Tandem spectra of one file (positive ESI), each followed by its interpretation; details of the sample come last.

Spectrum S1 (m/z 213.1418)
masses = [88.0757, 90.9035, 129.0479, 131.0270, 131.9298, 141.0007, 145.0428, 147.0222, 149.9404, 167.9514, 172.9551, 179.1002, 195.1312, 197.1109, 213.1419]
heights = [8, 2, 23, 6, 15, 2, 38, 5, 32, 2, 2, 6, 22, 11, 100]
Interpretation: Precursor loses H2O to 195.1312. No confident formula. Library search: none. Observed at 3.6 min.

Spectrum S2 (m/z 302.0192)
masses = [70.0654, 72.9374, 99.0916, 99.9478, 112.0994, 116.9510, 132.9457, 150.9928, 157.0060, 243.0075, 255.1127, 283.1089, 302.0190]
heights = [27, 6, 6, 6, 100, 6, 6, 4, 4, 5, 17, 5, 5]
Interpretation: By mass alone: 99.0916 C5H11N2+, 70.0654 C4H8N+. Often a marker: 70.0654 (proline immonium); isomers are possible. No confident formula. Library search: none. Observed at 3.6 min.

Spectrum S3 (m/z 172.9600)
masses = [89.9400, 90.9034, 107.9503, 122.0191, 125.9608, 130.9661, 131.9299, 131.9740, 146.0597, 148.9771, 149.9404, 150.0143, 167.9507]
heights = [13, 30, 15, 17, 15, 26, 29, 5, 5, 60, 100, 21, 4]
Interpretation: Reads as inorganic or metal-containing ion. Observed at 3.8 min.

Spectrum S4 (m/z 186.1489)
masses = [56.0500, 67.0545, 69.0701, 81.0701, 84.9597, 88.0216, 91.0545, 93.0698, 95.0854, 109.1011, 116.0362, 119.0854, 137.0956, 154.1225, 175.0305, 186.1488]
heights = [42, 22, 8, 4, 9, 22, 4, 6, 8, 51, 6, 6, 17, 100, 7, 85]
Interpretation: Tentatively methyl 2-[1-(aminomethyl)cyclohexyl]acetate, COC(=O)CC1(CN)CCCCC1 (C10H19NO2, [M+H]+). Observed at 3.3 min.
Chance of each structure for C10H19NO2 [M+H]+: methyl 2-[1-(aminomethyl)cyclohexyl]acetate, COC(=O)CC1(CN)CCCCC1 (50%); not listed (50%)
Fragment ions: m/z 56.0500 C3H6N+; m/z 67.0545 C5H7+; m/z 69.0701 C5H9+; m/z 81.0701 C6H9+; m/z 91.0545 C7H7+ (C3H13NO2 lost); m/z 93.0698 C7H9+ (C3H11NO2 lost); m/z 95.0854 C7H11+ (C3H9NO2 lost); m/z 109.1011 C8H13+ (C2H7NO2 lost); m/z 119.0854 C9H11+ (CH9NO2 lost); m/z 137.0956 C9H13O+ (CH7NO lost); m/z 154.1225 C9H16NO+ (CH4O lost); m/z 186.1488 precursor

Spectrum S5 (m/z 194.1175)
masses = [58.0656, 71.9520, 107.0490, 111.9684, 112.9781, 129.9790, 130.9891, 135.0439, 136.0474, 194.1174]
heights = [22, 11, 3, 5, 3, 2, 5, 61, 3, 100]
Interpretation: Likely formula C11H16NO2 ([M]+, ion C11H16NO2+). Observed at 3.7 min.
Chance of each structure for C11H16NO2 [M]+: (4-carboxyphenyl)methyl-trimethylazanium, C[N+](C)(C)Cc1ccc(C(=O)O)cc1 (48%); (3-carboxyphenyl)methyl-trimethylazanium, C[N+](C)(C)Cc1cccc(C(=O)O)c1 (3%); not listed (49%)
Fragment ions: m/z 58.0656 C3H8N+; m/z 107.0490 C7H7O+ (C4H9NO lost); m/z 135.0439 C8H7O2+ (C3H9N lost); m/z 194.1174 precursor

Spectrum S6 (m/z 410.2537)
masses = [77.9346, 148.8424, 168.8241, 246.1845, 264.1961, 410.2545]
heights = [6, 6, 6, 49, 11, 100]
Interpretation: Best ion formula, uncertain: C22H36NO6+. Observed at 3.3 min.
Fragment ions: m/z 246.1845 C16H24NO+; m/z 264.1961 C16H26NO2+; m/z 410.2545 precursor

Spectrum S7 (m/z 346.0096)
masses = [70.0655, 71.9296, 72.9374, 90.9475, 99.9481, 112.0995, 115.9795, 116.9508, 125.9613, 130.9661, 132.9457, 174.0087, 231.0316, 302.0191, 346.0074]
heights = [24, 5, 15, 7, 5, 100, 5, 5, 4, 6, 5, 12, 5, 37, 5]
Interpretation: Reads as iron adduct ion (FeC10H14N2O8+). Observed at 3.6 min.

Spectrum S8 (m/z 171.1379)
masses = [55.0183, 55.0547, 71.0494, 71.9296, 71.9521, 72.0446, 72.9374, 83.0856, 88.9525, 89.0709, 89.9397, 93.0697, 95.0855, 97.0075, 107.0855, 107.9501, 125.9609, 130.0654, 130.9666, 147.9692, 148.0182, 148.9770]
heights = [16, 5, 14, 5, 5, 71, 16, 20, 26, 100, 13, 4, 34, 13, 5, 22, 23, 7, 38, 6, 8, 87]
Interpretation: Composition C10H19O2+; not identified further. A better scan would help confirm this. Much of the strong signal is not assigned to this ion. Observed at 3.8 min.

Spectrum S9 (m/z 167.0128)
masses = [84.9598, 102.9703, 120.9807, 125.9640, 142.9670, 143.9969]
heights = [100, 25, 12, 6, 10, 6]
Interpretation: Reads as inorganic or metal-containing ion. Observed at 3.8 min.

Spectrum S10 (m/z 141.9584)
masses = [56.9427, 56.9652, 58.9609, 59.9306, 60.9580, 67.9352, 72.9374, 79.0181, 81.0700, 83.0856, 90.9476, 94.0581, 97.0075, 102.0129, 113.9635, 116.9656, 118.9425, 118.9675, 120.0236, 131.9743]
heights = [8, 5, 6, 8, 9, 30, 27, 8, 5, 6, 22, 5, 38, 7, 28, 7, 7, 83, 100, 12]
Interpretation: Reads as inorganic or metal-containing ion. Observed at 3.6 min.

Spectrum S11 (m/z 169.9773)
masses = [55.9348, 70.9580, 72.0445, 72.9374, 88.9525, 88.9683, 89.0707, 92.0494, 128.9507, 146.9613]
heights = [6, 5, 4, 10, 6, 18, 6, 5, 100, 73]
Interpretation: Reads as inorganic or metal-containing ion. Observed at 3.7 min.

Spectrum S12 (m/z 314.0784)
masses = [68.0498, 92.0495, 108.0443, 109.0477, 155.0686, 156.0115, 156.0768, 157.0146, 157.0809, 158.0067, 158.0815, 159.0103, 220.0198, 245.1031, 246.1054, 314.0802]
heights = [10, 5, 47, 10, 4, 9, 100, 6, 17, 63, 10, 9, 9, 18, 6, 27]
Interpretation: By mass alone: 158.0815 C7H12NO3+, 156.0768 C6H10N3O2+, 108.0443 C6H6NO+, 92.0495 C6H6N+, 68.0498 C4H6N+. No confident formula. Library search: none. Observed at 3.6 min.

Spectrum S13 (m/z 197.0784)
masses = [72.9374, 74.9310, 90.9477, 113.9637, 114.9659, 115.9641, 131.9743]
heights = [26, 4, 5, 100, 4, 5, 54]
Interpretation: Reads as inorganic or metal-containing ion. Observed at 3.4 min.

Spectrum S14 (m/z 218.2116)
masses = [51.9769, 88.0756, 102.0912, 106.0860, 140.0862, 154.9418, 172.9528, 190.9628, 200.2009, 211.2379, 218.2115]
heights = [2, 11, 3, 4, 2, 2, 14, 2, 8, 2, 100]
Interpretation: Composition C12H28NO2+; not identified further. Observed at 3.4 min.
Fragment ions: m/z 200.2009 C12H26NO+ (H2O lost); m/z 218.2115 precursor

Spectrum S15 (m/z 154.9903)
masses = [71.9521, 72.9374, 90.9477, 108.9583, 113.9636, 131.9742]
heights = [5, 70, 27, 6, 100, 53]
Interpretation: Reads as inorganic or metal-containing ion. Observed at 3.3 min.

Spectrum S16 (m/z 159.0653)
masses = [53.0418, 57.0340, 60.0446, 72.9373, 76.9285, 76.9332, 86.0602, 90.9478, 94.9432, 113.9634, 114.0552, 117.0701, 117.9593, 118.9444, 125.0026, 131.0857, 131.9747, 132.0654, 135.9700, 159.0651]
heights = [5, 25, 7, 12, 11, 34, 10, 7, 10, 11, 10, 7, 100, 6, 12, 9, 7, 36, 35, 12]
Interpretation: Reads as inorganic or metal-containing ion. A better scan would help confirm this. Observed at 3.3 min.

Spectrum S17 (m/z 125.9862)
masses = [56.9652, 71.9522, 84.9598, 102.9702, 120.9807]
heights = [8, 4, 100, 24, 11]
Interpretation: Reads as calcium adduct ion (CaC3H4NO2+). Observed at 3.7 min.

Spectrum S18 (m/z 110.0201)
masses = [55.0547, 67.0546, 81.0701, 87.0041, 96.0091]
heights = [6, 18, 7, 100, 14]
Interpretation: No confident formula. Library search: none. Observed at 3.5 min.

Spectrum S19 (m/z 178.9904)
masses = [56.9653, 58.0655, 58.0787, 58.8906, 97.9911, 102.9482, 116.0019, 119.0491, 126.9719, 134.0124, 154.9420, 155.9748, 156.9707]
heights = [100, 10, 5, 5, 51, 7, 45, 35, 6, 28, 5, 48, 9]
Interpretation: Reads as inorganic or metal-containing ion. Observed at 3.7 min.

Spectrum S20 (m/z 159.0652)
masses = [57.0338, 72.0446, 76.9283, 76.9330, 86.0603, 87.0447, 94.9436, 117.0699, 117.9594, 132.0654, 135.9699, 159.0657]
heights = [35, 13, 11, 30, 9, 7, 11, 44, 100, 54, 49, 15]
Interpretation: Best ion formula, uncertain: C7H11O4+. A better scan would help confirm this. Much of the strong signal is not assigned to this ion. Observed at 3.8 min.

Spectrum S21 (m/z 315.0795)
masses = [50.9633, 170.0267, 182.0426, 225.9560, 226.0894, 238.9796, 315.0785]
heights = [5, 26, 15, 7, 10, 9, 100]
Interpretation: Composition C10H16N2NaO8+; not identified further. This ion alone may not settle the call. Observed at 3.3 min.

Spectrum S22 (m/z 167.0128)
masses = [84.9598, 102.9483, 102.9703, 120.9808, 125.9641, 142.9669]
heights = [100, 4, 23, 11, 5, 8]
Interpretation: Reads as inorganic or metal-containing ion. Observed at 3.3 min.

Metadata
Organism or sample type: Rattus norvegicus
Acquired on: Q Exactive
Study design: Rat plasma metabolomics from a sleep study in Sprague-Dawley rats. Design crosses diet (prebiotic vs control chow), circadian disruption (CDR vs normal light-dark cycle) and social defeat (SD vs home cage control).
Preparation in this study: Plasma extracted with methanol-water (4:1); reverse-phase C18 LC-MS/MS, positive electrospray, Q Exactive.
Extract: methanol-water (4:1)
Light cycle: normal light-dark
Time: day 60
Latitude and longitude as deposited: 40.10 N, 102.50 W
Treatment: control diet
Strain: Sprague-Dawley
Method: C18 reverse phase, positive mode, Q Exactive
Material: blood plasma
Title: ONR Primary - Rat - plasma
Tags: GNPS, ONR, sleep, metabolomics
Accession: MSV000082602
